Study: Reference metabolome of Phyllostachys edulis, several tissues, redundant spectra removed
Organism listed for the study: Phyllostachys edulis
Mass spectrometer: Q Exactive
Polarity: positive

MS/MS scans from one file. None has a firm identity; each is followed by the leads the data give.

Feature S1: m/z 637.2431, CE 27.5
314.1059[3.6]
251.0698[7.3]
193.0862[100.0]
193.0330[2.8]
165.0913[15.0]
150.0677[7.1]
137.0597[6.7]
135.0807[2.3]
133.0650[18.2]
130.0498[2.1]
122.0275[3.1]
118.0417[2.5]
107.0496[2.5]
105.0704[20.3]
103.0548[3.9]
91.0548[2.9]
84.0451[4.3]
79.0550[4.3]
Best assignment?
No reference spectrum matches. No formula scored well. By mass alone: 165.0913 C10H13O2+, 105.0704 C8H9+.

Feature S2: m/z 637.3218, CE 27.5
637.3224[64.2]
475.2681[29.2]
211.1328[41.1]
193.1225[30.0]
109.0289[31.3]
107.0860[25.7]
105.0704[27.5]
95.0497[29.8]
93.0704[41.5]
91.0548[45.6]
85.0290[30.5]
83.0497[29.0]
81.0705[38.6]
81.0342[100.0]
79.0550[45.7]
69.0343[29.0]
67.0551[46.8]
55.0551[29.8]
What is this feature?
Best ion formula, uncertain: C33H49O12+. Estimated probability 0.56.
Assigned peaks: 637.3224 = C33H49O12+ (precursor) | 211.1328 = C12H19O3+ | 193.1225 = C12H17O2+ | 109.0289 = C6H5O2+ | 107.0860 = C8H11+ | 105.0704 = C8H9+ | 95.0497 = C6H7O+ | 93.0704 = C7H9+ | 91.0548 = C7H7+ | 85.0290 = C4H5O2+ | 83.0497 = C5H7O+ | 81.0705 = C6H9+ | 81.0342 = C5H5O+ | 79.0550 = C6H7+ | 69.0343 = C4H5O+ | 67.0551 = C5H7+ | 55.0551 = C4H7+

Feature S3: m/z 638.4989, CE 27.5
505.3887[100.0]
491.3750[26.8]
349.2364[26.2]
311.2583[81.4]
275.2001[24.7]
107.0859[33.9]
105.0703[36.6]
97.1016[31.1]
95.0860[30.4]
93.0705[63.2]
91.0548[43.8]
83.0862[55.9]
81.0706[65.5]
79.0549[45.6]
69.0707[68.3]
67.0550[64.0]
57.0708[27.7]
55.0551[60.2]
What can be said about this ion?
Best ion formula, uncertain: C37H68NO7+.
Assigned peaks: 505.3887 = C31H53O5+ | 491.3750 = C30H51O5+ | 311.2583 = C19H35O3+ | 275.2001 = C18H27O2+ | 107.0859 = C8H11+ | 105.0703 = C8H9+ | 97.1016 = C7H13+ | 95.0860 = C7H11+ | 93.0705 = C7H9+ | 91.0548 = C7H7+ | 83.0862 = C6H11+ | 81.0706 = C6H9+ | 79.0549 = C6H7+ | 69.0707 = C5H9+ | 67.0550 = C5H7+ | 57.0708 = C4H9+ | 55.0551 = C4H7+

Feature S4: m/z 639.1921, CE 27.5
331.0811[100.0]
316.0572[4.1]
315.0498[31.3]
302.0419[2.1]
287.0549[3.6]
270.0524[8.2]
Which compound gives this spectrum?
Tentatively Tricin 7-rutinoside, COc1cc(-c2cc(=O)c3c(O)cc(OC4OC(COC5OC(C)C(O)C(O)C5O)C(O)C(O)C4O)cc3o2)cc(OC)c1O or a related isomer (C29H34O16, [M+H]+). Likely class: Flavonoids. Estimated probability 0.52.
Candidates for C29H34O16 [M+H]+, with the chance of each: Tricin 7-rutinoside, COc1cc(-c2cc(=O)c3c(O)cc(OC4OC(COC5OC(C)C(O)C(O)C5O)C(O)C(O)C4O)cc3o2)cc(OC)c1O 34% | something else 66%
Assigned peaks: 331.0811 = C17H15O7+ | 315.0498 = C16H11O7+

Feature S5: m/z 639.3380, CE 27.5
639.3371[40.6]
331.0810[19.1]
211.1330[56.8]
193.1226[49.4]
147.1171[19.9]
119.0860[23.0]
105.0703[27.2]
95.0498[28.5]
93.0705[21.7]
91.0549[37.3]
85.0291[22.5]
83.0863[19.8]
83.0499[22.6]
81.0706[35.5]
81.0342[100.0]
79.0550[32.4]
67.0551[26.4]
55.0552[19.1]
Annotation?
Best ion formula, uncertain: C33H51O12+. Estimated probability 0.81.
Assigned peaks: 639.3371 = C33H51O12+ (precursor) | 331.0810 = C17H15O7+ | 211.1330 = C12H19O3+ | 193.1226 = C12H17O2+ | 147.1171 = C11H15+ | 119.0860 = C9H11+ | 105.0703 = C8H9+ | 95.0498 = C6H7O+ | 93.0705 = C7H9+ | 91.0549 = C7H7+ | 85.0291 = C4H5O2+ | 83.0863 = C6H11+ | 83.0499 = C5H7O+ | 81.0706 = C6H9+ | 81.0342 = C5H5O+ | 79.0550 = C6H7+ | 67.0551 = C5H7+ | 55.0552 = C4H7+

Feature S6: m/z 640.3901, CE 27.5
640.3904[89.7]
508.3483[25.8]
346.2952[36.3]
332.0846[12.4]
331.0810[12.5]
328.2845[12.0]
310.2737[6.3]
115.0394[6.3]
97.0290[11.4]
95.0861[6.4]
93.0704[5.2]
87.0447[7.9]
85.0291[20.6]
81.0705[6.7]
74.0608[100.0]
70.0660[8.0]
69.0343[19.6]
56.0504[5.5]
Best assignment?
Best ion formula, uncertain: C30H58NO13+. Estimated probability 0.80.
Assigned peaks: 640.3904 = C30H58NO13+ (precursor) | 508.3483 = C25H50NO9+ | 346.2952 = C19H40NO4+ | 331.0810 = C17H15O7+ | 328.2845 = C19H38NO3+ | 310.2737 = C19H36NO2+ | 115.0394 = C5H7O3+ | 97.0290 = C5H5O2+ | 95.0861 = C7H11+ | 93.0704 = C7H9+ | 87.0447 = C4H7O2+ | 85.0291 = C4H5O2+ | 81.0705 = C6H9+ | 69.0343 = C4H5O+

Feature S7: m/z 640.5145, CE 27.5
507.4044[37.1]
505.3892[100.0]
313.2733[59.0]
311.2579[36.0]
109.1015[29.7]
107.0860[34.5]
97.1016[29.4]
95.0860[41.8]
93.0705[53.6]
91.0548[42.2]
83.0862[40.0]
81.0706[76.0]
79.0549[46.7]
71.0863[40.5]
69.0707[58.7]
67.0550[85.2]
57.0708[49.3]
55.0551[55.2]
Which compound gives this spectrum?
Best ion formula, uncertain: C37H70NO7+. This spectrum alone may not be enough to confirm it. Estimated probability 0.65.
Assigned peaks: 507.4044 = C31H55O5+ | 311.2579 = C19H35O3+ | 109.1015 = C8H13+ | 107.0860 = C8H11+ | 97.1016 = C7H13+ | 95.0860 = C7H11+ | 93.0705 = C7H9+ | 91.0548 = C7H7+ | 83.0862 = C6H11+ | 81.0706 = C6H9+ | 79.0549 = C6H7+ | 71.0863 = C5H11+ | 69.0707 = C5H9+ | 67.0550 = C5H7+ | 57.0708 = C4H9+ | 55.0551 = C4H7+

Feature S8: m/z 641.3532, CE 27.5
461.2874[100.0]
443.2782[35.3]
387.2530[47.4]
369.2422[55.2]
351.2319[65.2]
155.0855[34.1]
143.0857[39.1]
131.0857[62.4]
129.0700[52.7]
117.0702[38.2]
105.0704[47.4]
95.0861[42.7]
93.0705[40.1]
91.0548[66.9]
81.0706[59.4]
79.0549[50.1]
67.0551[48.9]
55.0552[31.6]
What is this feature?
Composition C33H53O12+; not identified further. Estimated probability 0.96.
Assigned peaks: 387.2530 = C24H35O4+ | 369.2422 = C24H33O3+ | 351.2319 = C24H31O2+ | 155.0855 = C12H11+ | 143.0857 = C11H11+ | 131.0857 = C10H11+ | 129.0700 = C10H9+ | 117.0702 = C9H9+ | 105.0704 = C8H9+ | 95.0861 = C7H11+ | 93.0705 = C7H9+ | 91.0548 = C7H7+ | 81.0706 = C6H9+ | 79.0549 = C6H7+ | 67.0551 = C5H7+ | 55.0552 = C4H7+
